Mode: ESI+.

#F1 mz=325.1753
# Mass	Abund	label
125.0687	6
126.0569	10
181.0951	7
189.1021	6	C11H13N2O+ loss of C5H12O4
207.1120	24	C11H15N2O2+ loss of C5H10O3
225.1228	33	C11H17N2O3+ loss of C5H8O2
226.1270	5
307.1635	12	C16H23N2O4+ loss of H2O
325.1749	100	precursor
ID: Ion formula probably C16H25N2O5+. The call may need more than this one scan. (p = 0.61). tR 243 s.

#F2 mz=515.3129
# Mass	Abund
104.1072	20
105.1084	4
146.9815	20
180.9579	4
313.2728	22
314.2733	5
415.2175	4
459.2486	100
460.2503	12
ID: Mass differences fit C4H8 to 459.2486. Fragments with one fitting formula: 104.1072 C5H14NO+. No confident formula. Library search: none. tR 486 s.

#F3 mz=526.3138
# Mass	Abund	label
98.9856	11
104.1084	13
155.0101	15	C3H8O5P+
173.0212	12	C3H10O6P+
184.0731	100	C5H15NO4P+
185.0750	9
341.3042	77	C21H41O3+ loss of C3H8NO6P
342.3095	27
354.2995	12	C21H40NO3+ loss of C3H9O6P
355.3045	6
524.3706	10
ID: Tentatively the lipid LPS 18:0 (C24H48NO9P, [M+H]+). (p = 0.58). tR 530 s.

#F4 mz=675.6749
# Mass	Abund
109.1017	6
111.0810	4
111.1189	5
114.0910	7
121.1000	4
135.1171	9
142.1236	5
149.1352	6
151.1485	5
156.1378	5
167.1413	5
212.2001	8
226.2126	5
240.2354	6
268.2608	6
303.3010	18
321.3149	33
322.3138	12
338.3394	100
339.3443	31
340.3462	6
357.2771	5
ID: Ion formula probably C44H87N2O2+. This ion alone may not settle the call. tR 686 s.

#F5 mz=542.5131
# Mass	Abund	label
238.2508	28
239.2560	9
250.2526	100	C17H32N+
251.2552	22
264.2688	9	C18H34N+
268.2628	14	C17H34NO+
504.4773	4
ID: Likely the lipid Cer 33:0;O3 (C33H67NO4, [M+H]+). (p = 0.80). tR 761 s.

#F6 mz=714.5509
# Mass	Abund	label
119.0858	6	C9H11+
195.0013	6
233.2252	6	C17H29+
245.2243	6
250.2525	8	C17H32N+
254.2470	6	C16H32NO+
262.2517	100	C18H32N+
263.2541	19
272.2556	6
280.2628	13	C18H34NO+
281.2629	5
504.4745	9	C33H62NO2+
516.4757	20	C34H62NO2+ loss of C6H14O7
517.4808	14	C31H65O5+ loss of C9H11NO4
518.4850	6
534.4895	10	C34H64NO3+ loss of C6H12O6
535.4913	7
696.5377	6	C40H74NO8+ loss of H2O
712.5269	12
ID: Tentatively the lipid HexCer 34:2;O3 (C40H75NO9, [M+H]+). (p = 0.52). tR 700 s.

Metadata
Source given for the study: Homo sapiens
Acquired on: maXis
Preparation in this study: Dust extracts analysed by reversed-phase LC on a Bruker maXis QTOF, positive mode data-dependent MS/MS, m/z 50-2000, 16 min gradient.
Title: Mattress Dust
Tags: asthma
